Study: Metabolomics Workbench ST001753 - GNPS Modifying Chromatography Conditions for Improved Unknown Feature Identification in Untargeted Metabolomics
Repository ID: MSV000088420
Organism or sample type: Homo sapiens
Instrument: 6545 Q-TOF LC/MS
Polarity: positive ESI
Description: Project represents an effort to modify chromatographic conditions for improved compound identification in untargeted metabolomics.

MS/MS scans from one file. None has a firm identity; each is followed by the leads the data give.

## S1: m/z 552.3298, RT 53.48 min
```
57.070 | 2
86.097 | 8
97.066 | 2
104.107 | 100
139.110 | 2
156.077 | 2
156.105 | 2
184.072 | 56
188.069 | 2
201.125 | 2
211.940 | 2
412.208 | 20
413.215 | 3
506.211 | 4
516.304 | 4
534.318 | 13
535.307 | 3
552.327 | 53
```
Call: Tentatively the lipid LPC 18:2;O2 (C26H50NO9P, [M+H]+). Estimated probability 0.87.
Fragment ions: 86.097: C5H12N+; 104.107: C5H14NO+; 184.072: C9H12O4+•; 412.208: C17H35NO8P+; 534.318: C26H49NO8P+ (loss of H2O); 552.327: C26H51NO9P+ (precursor)

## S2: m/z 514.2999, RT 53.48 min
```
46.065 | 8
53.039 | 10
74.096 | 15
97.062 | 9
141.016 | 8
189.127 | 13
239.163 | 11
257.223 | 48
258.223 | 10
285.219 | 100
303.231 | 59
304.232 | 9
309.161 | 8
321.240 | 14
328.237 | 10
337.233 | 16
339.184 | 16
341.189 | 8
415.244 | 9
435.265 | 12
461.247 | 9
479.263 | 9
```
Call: Ion formula probably C26H44NO9+.

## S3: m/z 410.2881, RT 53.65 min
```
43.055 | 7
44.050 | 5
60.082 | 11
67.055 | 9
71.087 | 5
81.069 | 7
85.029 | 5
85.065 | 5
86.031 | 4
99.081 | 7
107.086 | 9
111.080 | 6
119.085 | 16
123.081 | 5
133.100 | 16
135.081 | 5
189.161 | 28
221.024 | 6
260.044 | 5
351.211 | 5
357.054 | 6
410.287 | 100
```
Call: Fragments with one fitting formula: 123.081 C8H11O+, 119.085 C9H11+, 111.080 C7H11O+, 99.081 C6H11O+, 85.065 C5H9O+, 85.029 C4H5O2+, 81.069 C6H9+, 44.050 C2H6N+. Possible markers: 85.029 (the acylcarnitine marker).

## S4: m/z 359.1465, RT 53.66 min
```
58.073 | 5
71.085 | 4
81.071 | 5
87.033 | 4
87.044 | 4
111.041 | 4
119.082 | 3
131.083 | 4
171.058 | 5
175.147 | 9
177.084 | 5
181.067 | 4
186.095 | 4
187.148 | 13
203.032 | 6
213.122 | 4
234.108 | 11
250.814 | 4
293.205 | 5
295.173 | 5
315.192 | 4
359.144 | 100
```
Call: Ion formula probably C18H24NaO6+.

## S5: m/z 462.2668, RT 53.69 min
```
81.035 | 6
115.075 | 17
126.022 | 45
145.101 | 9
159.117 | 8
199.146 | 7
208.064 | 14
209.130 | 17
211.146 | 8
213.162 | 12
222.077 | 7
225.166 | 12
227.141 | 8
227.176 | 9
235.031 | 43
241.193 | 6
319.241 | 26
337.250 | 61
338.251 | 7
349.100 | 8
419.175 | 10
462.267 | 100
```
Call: Ion formula probably C26H40NO4S+.

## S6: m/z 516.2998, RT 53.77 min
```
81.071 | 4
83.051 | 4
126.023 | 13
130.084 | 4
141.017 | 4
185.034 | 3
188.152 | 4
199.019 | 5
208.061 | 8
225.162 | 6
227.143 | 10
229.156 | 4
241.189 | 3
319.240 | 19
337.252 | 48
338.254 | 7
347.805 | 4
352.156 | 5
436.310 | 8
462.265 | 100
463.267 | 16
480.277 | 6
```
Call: Likely formula C26H45NO7S ([M+H]+, ion C26H46NO7S+). Estimated probability 0.79.
Structure candidates for C26H45NO7S [M+H]+, most likely first: taurohyocholic acid, CC(CCC(=O)NCCS(=O)(=O)O)C1CCC2C3C(O)C(O)C4CC(O)CCC4(C)C3CCC12C 0.10; CC(CCC(=O)NCCS(=O)(=O)O)C1CCC2C3(O)CCC4CC(O)CCC4(C)C3CC(O)C12C 0.05; not listed 0.85
Fragment ions: 126.023: C2H8NO3S+; 225.162: C17H21+; 227.143: C16H19O+; 319.240: C24H31+; 337.252: C24H33O+; 462.265: C26H40NO4S+ (loss of 3 H2O); 480.277: C26H42NO5S+ (loss of 2 H2O)

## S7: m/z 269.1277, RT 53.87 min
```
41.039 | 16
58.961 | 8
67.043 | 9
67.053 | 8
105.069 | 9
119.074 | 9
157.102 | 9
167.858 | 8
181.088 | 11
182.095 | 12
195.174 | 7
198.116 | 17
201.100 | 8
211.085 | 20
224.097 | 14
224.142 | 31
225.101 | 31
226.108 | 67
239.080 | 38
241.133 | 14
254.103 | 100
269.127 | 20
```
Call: Likely formula C16H16N2O2 ([M+H]+, ion C16H17N2O2+).

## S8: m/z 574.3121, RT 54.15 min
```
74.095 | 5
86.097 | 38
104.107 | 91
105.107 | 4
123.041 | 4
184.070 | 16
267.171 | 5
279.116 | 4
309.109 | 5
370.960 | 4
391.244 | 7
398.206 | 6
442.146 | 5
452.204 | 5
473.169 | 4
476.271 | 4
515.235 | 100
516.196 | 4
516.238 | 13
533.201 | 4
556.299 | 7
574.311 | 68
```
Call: Tentatively the lipid LPC 18:2;O2 (C26H50NO9P, [M+Na]+). Estimated probability 0.75.
Fragment ions: 74.095: C4H12N+; 86.097: C5H12N+; 104.107: C5H14NO+; 391.244: C21H36NaO5+; 398.206: C18H34NNaO5P+; 452.204: C19H35NO9P+; 515.235: C23H41NaO9P+ (loss of C3H9N); 556.299: C26H48NNaO8P+ (loss of H2O); 574.311: C26H50NNaO9P+ (precursor)

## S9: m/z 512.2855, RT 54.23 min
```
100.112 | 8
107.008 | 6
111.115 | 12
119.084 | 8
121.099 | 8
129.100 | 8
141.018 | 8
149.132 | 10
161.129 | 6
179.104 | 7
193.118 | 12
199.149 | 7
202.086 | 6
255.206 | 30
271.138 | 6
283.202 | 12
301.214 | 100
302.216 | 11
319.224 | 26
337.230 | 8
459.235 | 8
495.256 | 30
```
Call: Likely formula C26H38O9 ([M+NH4]+, ion C26H42NO9+).

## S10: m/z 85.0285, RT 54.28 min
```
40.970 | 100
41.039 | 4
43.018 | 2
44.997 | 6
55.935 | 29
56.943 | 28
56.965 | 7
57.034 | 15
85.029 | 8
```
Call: Ion formula probably C4H5O2+. Possibly formed in the source. Much of the strong signal is not assigned to this ion.

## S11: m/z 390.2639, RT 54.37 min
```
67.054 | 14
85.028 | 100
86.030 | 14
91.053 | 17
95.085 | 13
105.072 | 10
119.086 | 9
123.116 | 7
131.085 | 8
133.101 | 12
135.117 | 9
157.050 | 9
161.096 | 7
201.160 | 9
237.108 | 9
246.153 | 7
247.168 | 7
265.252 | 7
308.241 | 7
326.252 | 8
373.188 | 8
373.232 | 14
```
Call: Ion formula probably C23H36NO4+. Estimated probability 0.83.
Fragment ions: 67.054: C5H7+; 85.028: C4H5O2+; 95.085: C7H11+; 119.086: C9H11+; 123.116: C9H15+; 131.085: C10H11+; 133.101: C10H13+; 135.117: C10H15+; 157.050: C7H9O4+; 161.096: C11H13O+; 247.168: C16H23O2+; 265.252: C18H33O+

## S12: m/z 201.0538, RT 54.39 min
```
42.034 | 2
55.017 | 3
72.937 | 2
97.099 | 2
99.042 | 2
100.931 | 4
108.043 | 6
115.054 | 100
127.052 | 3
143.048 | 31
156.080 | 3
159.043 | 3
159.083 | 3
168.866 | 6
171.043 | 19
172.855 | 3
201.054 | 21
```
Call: The ion is C12H9O3+. Estimated probability 1.00.
Structure candidates, most likely first: Piperic Acid, O=C(O)C=CC=Cc1ccc2c(c1)OCO2 as [M+H-H2O]+ 0.30; 4-(1,3-benzodioxol-5-ylmethylidene)cyclobut-2-en-1-one, O=C1C=CC1=Cc1ccc2c(c1)OCO2 as [M+H]+ 0.03; not listed 0.67
Fragment ions: 115.054: C9H7+ (loss of C3H2O3); 143.048: C10H7O+ (loss of C2H2O2); 171.043: C11H7O2+ (loss of CH2O); 201.054: C12H9O3+ (precursor)

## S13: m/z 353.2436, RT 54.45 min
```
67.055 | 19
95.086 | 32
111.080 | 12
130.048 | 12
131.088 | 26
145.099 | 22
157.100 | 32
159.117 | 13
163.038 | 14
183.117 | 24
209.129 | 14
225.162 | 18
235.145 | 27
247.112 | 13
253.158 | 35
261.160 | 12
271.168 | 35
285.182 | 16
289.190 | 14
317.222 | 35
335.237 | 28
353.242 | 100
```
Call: Precursor loses 2 H2O to 317.222. Formula candidates: C19H33N2O4+ 0.68. The first would be C19H32N2O4 as [M+H]+. Under C19H33N2O4+: peaks explained: 317.222 C19H29N2O2+, 289.190 C17H25N2O2+, 271.168 C18H23O2+, 253.158 C18H21O+, 183.117 C14H15+, 163.038 C9H7O3+, 159.117 C12H15+, 157.100 C12H13+, 111.080 C7H11O+, 95.086 C7H11+.

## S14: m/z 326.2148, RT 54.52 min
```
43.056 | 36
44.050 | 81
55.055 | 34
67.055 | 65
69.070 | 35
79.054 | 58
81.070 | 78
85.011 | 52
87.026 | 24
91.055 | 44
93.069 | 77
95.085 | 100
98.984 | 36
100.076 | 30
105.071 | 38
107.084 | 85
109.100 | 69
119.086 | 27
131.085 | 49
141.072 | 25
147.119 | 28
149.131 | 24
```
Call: Fragments with one fitting formula: 119.086 C9H11+, 109.100 C8H13+, 100.076 C5H10NO+, 95.085 C7H11+, 93.069 C7H9+, 81.070 C6H9+, 79.054 C6H7+, 69.070 C5H9+, 67.055 C5H7+.

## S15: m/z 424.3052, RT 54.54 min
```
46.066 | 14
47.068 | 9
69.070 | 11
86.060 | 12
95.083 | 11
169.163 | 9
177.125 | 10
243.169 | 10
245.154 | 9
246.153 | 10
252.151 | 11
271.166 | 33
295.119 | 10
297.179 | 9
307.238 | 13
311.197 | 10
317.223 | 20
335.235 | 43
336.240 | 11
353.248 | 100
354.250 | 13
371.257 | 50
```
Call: [M+NH4]+ of C24H38O5; a weak lead is 7-Ketodeoxycholic acid, CC(CCC(=O)O)C1CCC2C3C(=O)CC4CC(O)CCC4(C)C3CC(O)C12C or something close to it. Class: Steroids and steroid derivatives. Estimated probability 0.51.
Structure candidates for C24H38O5 [M+NH4]+, most likely first: 7-Ketodeoxycholic acid, CC(CCC(=O)O)C1CCC2C3C(=O)CC4CC(O)CCC4(C)C3CC(O)C12C 0.35; 3-alpha-7-beta-12-keto, CC(CCC(=O)O)C1CCC2C3C(O)CC4CC(O)CCC4(C)C3CC(=O)C12C 0.14; 3beta,7alpha,12alpha-Trihydroxychol-5-en-24-oic Acid, CC(CCC(=O)O)C1CCC2C3C(O)C=C4CC(O)CCC4(C)C3CC(O)C12C 0.09; not listed 0.42
Fragment ions: 69.070: C5H9+; 335.235: C24H31O+ (loss of H11NO4); 353.248: C24H33O2+ (loss of H9NO3); 371.257: C24H35O3+ (loss of 2 H2O + NH3)

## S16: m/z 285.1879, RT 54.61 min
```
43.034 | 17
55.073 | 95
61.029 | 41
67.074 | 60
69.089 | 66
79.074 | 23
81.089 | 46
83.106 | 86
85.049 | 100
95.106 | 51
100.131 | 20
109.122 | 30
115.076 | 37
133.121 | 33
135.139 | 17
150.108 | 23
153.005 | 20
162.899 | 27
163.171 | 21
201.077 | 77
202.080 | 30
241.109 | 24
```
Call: Fragments with one fitting formula: 61.029 C2H5O2+.

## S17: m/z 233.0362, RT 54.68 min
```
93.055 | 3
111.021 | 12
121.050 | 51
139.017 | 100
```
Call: Likely formula C13H9ClO2 ([M+H]+, ion C13H10ClO2+). Class: Benzene and substituted derivatives. This scan alone may not settle the call. Estimated probability 0.93.
Structure candidates for C13H9ClO2 [M+H]+, most likely first: 4-Chloro-4'-hydroxybenzophenone, O=C(c1ccc(O)cc1)c1ccc(Cl)cc1 0.06; (4-chlorophenyl)-(2-hydroxyphenyl)methanone, O=C(c1ccc(Cl)cc1)c1ccccc1O 0.04; not listed 0.90

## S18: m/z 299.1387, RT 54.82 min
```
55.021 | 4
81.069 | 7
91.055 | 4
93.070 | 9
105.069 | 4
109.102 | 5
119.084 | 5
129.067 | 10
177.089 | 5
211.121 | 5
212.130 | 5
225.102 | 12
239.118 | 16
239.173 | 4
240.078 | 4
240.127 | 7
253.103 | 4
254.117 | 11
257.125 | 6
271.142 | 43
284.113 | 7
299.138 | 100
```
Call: Likely formula C17H18N2O3 ([M+H]+, ion C17H19N2O3+).

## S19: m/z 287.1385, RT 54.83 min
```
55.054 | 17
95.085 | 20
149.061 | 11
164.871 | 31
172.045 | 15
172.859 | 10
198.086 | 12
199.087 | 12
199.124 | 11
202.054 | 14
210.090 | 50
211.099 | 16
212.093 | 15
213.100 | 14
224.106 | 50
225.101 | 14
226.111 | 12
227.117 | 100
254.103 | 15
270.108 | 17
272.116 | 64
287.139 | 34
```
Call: Likely formula C16H18N2O3 ([M+H]+, ion C16H19N2O3+). Estimated probability 0.75.
Fragment ions: 55.054: C4H7+; 95.085: C7H11+; 199.087: C12H11N2O+ (loss of C4H8O2); 210.090: C14H12NO+ (loss of C2H7NO2); 211.099: C14H13NO+•; 224.106: C15H14NO+ (loss of CH5NO2); 225.101: C14H13N2O+ (loss of C2H6O2); 227.117: C14H15N2O+ (loss of C2H4O2); 287.139: C16H19N2O3+ (precursor)

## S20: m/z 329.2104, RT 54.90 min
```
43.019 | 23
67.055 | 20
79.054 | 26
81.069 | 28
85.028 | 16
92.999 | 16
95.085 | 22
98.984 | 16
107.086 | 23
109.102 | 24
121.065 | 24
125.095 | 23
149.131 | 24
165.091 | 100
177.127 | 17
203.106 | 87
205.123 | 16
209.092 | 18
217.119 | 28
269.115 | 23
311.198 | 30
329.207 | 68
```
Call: Formula candidates: C21H29O3+ 0.91. Under C21H29O3+: assigned ions: 205.123 C13H17O2+, 203.106 C13H15O2+, 177.127 C12H17O+, 165.091 C10H13O2+, 125.095 C8H13O+, 121.065 C8H9O+, 107.086 C8H11+, 95.085 C7H11+, 85.028 C4H5O2+, 81.069 C6H9+, 79.054 C6H7+, 67.055 C5H7+.

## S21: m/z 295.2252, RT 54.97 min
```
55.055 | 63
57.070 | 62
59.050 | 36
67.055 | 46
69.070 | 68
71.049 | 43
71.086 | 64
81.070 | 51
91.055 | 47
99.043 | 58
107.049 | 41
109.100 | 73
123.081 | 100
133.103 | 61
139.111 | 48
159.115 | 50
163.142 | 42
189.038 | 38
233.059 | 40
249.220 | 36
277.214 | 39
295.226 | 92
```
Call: Ion formula probably C18H31O3+.

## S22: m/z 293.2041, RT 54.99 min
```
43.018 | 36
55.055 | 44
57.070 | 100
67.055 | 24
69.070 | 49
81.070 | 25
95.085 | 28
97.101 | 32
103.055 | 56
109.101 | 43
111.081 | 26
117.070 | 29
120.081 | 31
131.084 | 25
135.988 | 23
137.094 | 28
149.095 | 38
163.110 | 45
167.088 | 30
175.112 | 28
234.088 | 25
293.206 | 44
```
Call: Fragments with one fitting formula: 117.070 C9H9+, 109.101 C8H13+, 97.101 C7H13+, 95.085 C7H11+, 81.070 C6H9+, 69.070 C5H9+, 57.070 C4H9+, 55.055 C4H7+, 43.018 C2H3O+.
